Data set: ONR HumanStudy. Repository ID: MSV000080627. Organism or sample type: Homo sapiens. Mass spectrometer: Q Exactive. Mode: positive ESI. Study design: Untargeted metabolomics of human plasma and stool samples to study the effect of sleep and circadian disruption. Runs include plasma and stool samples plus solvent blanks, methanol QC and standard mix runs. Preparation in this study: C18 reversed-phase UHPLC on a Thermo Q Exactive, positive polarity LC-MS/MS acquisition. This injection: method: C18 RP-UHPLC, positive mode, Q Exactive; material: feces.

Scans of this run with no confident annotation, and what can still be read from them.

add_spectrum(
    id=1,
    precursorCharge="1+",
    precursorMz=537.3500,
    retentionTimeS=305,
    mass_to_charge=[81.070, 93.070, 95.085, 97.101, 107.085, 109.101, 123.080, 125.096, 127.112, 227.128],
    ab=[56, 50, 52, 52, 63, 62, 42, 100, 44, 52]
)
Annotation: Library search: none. No confident formula. Small ions: 109.101 C8H13+, 107.085 C8H11+, 97.101 C7H13+, 95.085 C7H11+, 93.070 C7H9+, 81.070 C6H9+.

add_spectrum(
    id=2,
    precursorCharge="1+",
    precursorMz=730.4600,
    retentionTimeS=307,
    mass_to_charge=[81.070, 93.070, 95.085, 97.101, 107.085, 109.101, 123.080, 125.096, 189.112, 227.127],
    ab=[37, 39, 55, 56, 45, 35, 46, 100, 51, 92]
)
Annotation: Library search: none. Ranked ion formulas (unconfirmed): C38H69NO10P+ 0.09. Small ions: 109.101 C8H13+, 107.085 C8H11+, 97.101 C7H13+, 95.085 C7H11+, 93.070 C7H9+, 81.070 C6H9+.

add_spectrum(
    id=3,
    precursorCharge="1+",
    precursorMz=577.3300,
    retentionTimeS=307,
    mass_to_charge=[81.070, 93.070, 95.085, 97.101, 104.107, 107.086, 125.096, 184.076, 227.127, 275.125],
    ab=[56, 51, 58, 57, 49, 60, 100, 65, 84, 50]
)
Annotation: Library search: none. No confident formula. Small ions: 107.086 C8H11+, 104.107 C5H14NO+, 97.101 C7H13+, 95.085 C7H11+, 93.070 C7H9+, 81.070 C6H9+.

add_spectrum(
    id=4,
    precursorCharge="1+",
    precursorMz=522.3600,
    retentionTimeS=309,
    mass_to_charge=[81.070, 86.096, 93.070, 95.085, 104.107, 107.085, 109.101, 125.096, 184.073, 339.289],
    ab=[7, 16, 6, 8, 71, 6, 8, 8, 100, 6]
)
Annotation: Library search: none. Ranked ion formulas (unconfirmed): C30H52NO4S+ 0.36; C33H48NO4+ 0.09. Small ions: 109.101 C8H13+, 107.085 C8H11+, 104.107 C5H14NO+, 95.085 C7H11+, 93.070 C7H9+, 86.096 C5H12N+, 81.070 C6H9+.

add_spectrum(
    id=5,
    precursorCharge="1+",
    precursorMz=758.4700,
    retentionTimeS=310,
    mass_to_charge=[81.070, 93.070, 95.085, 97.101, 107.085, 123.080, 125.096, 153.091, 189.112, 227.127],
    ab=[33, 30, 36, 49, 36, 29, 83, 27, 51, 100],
    label=["C6H9+", "C7H9+", "C7H11+", "C7H13+", "C8H11+", "", "", "", "C9H17O4+", "C12H19O4+"]
)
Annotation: Best ion formula, uncertain: C39H68NO13+. This ion alone may not settle the call.

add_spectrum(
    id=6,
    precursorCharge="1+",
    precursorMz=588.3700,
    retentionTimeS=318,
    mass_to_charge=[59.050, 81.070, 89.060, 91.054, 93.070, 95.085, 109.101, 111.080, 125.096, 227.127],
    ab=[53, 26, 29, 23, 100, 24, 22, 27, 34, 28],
    label=["C3H7O+", "C6H9+", "C4H9O2+", "C7H7+", "C7H9+", "C7H11+", "C8H13+", "C7H11O+", "", "C12H19O4+"]
)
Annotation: Ion C30H54NO10+, likely [M+NH4]+ of C30H50O10; structure open. A better scan would help confirm this.

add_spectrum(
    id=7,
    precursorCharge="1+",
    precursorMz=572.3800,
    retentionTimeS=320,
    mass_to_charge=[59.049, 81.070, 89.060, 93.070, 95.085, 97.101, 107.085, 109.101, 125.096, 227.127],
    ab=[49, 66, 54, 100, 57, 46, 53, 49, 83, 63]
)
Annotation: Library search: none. Ranked ion formulas (unconfirmed): C30H54NO9+ 0.35. Small ions: 109.101 C8H13+, 107.085 C8H11+, 97.101 C7H13+, 95.085 C7H11+, 93.070 C7H9+, 89.060 C4H9O2+, 81.070 C6H9+, 59.049 C3H7O+.

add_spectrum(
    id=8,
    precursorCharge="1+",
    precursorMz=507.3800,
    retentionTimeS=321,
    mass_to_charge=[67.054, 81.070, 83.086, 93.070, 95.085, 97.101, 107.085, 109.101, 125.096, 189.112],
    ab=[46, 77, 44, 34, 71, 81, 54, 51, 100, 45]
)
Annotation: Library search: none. Ranked ion formulas (unconfirmed): C29H51N2O5+ 0.17. Small ions: 109.101 C8H13+, 107.085 C8H11+, 97.101 C7H13+, 95.085 C7H11+, 93.070 C7H9+, 83.086 C6H11+, 81.070 C6H9+, 67.054 C5H7+.

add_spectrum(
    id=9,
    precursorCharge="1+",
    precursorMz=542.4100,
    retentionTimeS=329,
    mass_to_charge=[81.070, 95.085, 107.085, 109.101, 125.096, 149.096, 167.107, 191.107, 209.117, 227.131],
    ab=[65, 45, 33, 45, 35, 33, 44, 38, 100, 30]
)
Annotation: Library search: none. No confident formula. Small ions: 109.101 C8H13+, 107.085 C8H11+, 95.085 C7H11+, 81.070 C6H9+.

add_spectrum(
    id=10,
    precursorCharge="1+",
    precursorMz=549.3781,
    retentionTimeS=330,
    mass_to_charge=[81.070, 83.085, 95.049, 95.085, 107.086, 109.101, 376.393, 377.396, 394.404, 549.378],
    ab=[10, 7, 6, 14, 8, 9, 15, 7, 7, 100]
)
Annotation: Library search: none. No confident formula. Small ions: 109.101 C8H13+, 107.086 C8H11+, 95.085 C7H11+, 83.085 C6H11+, 81.070 C6H9+.

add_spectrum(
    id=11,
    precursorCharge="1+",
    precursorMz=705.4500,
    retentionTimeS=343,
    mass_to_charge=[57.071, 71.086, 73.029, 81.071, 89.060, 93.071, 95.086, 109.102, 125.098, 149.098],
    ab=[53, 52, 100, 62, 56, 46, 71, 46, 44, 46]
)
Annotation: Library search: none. No confident formula. Small ions: 109.102 C8H13+, 95.086 C7H11+, 93.071 C7H9+, 89.060 C4H9O2+, 81.071 C6H9+, 73.029 C3H5O2+, 71.086 C5H11+, 57.071 C4H9+.

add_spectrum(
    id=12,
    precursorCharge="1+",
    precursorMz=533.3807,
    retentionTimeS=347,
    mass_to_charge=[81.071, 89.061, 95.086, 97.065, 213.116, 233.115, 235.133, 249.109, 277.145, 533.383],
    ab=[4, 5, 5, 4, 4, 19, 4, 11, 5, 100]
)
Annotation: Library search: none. No confident formula. Small ions: 97.065 C6H9O+, 95.086 C7H11+, 89.061 C4H9O2+, 81.071 C6H9+.

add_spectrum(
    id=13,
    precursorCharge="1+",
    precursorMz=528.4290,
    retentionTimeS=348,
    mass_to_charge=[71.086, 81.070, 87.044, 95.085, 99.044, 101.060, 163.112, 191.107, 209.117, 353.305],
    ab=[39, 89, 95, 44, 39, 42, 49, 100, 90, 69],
    label=["C5H11+", "C6H9+", "C4H7O2+", "C7H11+", "C5H7O2+", "C5H9O2+", "C11H15O+", "C12H15O2+", "C12H17O3+", "C22H41O3+"]
)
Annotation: Best ion formula, uncertain: C30H58NO6+.

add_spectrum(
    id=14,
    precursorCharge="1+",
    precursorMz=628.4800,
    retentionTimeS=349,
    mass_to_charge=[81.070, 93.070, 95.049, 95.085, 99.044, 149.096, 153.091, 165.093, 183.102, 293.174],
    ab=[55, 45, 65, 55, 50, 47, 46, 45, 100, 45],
    label=["C6H9+", "C7H9+", "C6H7O+", "C7H11+", "C5H7O2+", "", "", "", "C10H15O3+", "C17H25O4+"]
)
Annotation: Best ion formula, uncertain: C35H66NO8+.

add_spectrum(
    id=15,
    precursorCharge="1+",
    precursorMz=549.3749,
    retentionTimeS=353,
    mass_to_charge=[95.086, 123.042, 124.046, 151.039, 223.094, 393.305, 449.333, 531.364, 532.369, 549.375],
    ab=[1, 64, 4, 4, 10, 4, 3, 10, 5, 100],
    label=["", "C5H8NaO2+", "", "C8H7O3+", "C10H16NaO4+", "", "", "C30H52NaO6+ loss of H2O", "", "precursor"]
)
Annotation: Best ion formula, uncertain: C30H54NaO7+.

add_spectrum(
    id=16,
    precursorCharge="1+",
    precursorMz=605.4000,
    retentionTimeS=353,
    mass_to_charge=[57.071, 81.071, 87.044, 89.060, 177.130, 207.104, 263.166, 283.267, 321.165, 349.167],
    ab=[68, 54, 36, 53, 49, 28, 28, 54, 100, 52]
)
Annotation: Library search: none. No confident formula. Small ions: 89.060 C4H9O2+, 87.044 C4H7O2+, 81.071 C6H9+, 57.071 C4H9+.

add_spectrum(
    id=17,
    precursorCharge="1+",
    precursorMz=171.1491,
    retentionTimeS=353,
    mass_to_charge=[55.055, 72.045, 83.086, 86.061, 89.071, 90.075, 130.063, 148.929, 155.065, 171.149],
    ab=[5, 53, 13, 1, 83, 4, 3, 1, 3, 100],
    label=["C4H7+", "C3H6NO+ loss of C6H13N", "C6H11+ loss of C3H8N2O", "", "C3H9N2O+ loss of C6H10", "", "", "", "", "precursor"]
)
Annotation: Ion C9H19N2O+, likely [M+H]+ of C9H18N2O; structure open.
Candidates for C9H18N2O [M+H]+, with the chance of each: 3-Cyclohexyl-1,1-dimethylurea, CN(C)C(=O)NC1CCCCC1, p=28%; other, p=72%

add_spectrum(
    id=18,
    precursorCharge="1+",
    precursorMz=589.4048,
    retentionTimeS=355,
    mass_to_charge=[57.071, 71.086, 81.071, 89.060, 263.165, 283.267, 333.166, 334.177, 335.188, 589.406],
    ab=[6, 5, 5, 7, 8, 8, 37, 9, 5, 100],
    label=["C4H9+", "C5H11+", "C6H9+", "", "C16H23O3+", "", "C17H26NaO5+", "C17H27NaO5+•", "", "precursor"]
)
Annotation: Best ion formula, uncertain: C33H58NaO7+. A better scan would help confirm this.

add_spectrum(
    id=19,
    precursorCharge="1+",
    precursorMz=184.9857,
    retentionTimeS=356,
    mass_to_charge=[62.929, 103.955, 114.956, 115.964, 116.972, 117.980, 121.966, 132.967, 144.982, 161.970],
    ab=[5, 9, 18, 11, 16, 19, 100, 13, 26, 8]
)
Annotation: Reads as inorganic or metal-containing ion.

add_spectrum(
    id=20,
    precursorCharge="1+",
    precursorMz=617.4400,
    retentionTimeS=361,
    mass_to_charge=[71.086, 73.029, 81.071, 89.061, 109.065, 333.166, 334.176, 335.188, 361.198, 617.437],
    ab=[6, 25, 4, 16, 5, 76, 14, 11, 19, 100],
    label=["C5H11+", "C3H5O2+", "C6H9+", "", "C7H9O+", "C17H26NaO5+", "", "", "C19H30NaO5+", "precursor"]
)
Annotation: Ion C35H62NaO7+, likely [M+Na]+ of C35H62O7; structure open. This ion alone may not settle the call.

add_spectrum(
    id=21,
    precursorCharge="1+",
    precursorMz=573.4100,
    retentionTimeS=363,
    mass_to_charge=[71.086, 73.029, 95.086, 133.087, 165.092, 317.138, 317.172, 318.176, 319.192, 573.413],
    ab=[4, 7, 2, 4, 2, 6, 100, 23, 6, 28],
    label=["", "C3H5O2+", "", "", "", "C16H22NaO5+", "C17H26NaO4+", "", "C19H27O4+", "precursor"]
)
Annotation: Ion C33H58NaO6+, likely [M+Na]+ of C33H58O6; structure open.

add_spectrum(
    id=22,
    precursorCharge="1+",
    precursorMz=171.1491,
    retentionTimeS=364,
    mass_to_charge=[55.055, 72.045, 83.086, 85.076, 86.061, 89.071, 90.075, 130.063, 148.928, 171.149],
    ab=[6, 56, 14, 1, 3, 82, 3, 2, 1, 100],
    label=["C4H7+", "C3H6NO+ loss of C6H13N", "C6H11+ loss of C3H8N2O", "", "", "C3H9N2O+ loss of C6H10", "", "", "", "precursor"]
)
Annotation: Ion C9H19N2O+, likely [M+H]+ of C9H18N2O; structure open.
Candidates for C9H18N2O [M+H]+, with the chance of each: 3-Cyclohexyl-1,1-dimethylurea, CN(C)C(=O)NC1CCCCC1, p=28%; other, p=72%

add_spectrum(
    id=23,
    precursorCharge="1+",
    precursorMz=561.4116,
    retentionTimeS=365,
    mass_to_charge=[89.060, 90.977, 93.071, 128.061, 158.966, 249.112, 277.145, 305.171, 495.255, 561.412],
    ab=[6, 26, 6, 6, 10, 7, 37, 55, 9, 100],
    label=["", "", "", "", "", "C14H17O4+", "C16H21O4+", "C16H26NaO4+", "", "precursor"]
)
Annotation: Ion C32H58NaO6+, likely [M+Na]+ of C32H58O6; structure open. This ion alone may not settle the call.

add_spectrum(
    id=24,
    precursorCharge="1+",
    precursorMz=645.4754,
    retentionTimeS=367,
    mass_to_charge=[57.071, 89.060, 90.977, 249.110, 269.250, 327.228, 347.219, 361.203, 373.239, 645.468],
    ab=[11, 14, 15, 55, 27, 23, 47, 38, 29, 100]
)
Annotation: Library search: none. No confident formula. Small ions: 89.060 C4H9O2+, 57.071 C4H9+.

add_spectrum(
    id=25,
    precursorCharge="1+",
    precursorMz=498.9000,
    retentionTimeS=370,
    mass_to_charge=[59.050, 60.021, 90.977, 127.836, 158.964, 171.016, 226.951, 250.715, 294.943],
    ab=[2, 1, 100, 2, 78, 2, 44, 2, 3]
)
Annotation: Reads as salt cluster ion (C7H3O10F6Na6+).

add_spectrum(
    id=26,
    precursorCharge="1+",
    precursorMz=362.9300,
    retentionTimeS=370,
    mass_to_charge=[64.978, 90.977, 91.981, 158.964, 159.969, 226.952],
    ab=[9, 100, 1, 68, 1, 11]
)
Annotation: Reads as salt cluster ion (C2H9O10SNa6+).

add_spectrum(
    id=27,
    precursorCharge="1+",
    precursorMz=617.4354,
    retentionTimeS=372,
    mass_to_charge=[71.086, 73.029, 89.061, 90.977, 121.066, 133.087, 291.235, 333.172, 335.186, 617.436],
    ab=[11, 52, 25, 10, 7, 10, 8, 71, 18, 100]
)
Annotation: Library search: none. No confident formula. Small ions: 121.066 C8H9O+, 89.061 C4H9O2+, 73.029 C3H5O2+, 71.086 C5H11+.

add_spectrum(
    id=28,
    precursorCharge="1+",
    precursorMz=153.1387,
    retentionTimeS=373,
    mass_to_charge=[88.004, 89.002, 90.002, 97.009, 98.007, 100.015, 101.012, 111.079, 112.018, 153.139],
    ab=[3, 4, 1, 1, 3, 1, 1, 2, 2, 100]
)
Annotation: Composition C9H17N2+; not identified further. This ion alone may not settle the call.

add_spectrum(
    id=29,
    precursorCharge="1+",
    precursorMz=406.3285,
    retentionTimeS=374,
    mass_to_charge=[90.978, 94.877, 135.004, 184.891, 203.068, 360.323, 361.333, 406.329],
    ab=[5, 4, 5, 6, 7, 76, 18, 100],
    label=["", "", "", "", "", "C22H43NNaO+ loss of CH2O2", "", "precursor"]
)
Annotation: Best ion formula, uncertain: C23H45NNaO3+. This ion alone may not settle the call.

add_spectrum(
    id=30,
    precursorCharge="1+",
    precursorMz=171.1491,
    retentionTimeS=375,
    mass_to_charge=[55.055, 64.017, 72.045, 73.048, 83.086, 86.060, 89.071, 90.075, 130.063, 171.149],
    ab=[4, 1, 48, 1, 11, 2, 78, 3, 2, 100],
    label=["C4H7+", "", "C3H6NO+ loss of C6H13N", "", "C6H11+ loss of C3H8N2O", "", "C3H9N2O+ loss of C6H10", "", "", "precursor"]
)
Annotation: Ion C9H19N2O+, likely [M+H]+ of C9H18N2O; structure open.
Candidates for C9H18N2O [M+H]+, with the chance of each: 3-Cyclohexyl-1,1-dimethylurea, CN(C)C(=O)NC1CCCCC1, p=28%; other, p=72%

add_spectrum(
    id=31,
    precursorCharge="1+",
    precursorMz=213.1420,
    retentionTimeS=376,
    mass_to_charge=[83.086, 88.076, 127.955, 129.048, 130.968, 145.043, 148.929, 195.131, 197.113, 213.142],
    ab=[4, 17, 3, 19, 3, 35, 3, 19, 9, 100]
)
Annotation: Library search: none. No confident formula. Mass differences fit H2O to 195.131. Small ions: 83.086 C6H11+.

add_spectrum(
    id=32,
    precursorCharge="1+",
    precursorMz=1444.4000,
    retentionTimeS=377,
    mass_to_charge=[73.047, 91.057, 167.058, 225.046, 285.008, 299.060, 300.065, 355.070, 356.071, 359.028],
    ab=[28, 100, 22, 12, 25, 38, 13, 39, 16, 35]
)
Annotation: Reads as siloxane background ion.

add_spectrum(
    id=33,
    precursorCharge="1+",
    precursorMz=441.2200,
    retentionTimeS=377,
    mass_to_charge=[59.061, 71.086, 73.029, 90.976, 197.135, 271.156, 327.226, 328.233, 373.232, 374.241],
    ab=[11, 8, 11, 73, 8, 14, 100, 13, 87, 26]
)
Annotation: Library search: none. No confident formula. Small ions: 73.029 C3H5O2+, 71.086 C5H11+, 59.061 C2H7N2+.

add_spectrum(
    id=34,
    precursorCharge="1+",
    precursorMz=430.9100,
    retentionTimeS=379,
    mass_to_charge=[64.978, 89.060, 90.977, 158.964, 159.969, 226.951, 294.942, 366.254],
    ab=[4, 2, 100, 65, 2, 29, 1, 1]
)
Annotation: Reads as inorganic or metal-containing ion.
